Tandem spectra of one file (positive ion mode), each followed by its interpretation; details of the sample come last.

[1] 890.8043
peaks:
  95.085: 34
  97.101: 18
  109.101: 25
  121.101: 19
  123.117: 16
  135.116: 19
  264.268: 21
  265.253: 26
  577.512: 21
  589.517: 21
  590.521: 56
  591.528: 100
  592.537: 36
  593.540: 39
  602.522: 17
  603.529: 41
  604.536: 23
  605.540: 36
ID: The ion is C56H106NO6+. What was isolated is the M+2 isotope of that ion. Eluted at 1697 s.

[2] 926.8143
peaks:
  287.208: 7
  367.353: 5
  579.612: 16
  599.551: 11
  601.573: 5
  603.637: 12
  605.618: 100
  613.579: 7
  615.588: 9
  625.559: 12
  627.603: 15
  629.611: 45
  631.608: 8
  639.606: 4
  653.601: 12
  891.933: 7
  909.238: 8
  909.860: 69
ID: Ion formula probably C59H108NO6+. Eluted at 1699 s.

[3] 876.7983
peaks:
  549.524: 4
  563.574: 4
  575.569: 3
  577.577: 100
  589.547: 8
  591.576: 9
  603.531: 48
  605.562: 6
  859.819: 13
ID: Ion formula probably C55H106NO6+. A better scan would help confirm this. Estimated probability 0.75. Eluted at 1701 s.

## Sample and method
Source given for the study: soil microbial community
MS platform: LTQ Orbitrap Velos Pro
Time: 0 min after wet-up
Treatment: dry soil, no rewetting
Material: arid grassland soil
Method: LC-MS/MS positive mode, reversed-phase lipidomics
Dataset: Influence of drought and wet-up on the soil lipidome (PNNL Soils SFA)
Tags: soil lipidomics, drought, wet-up
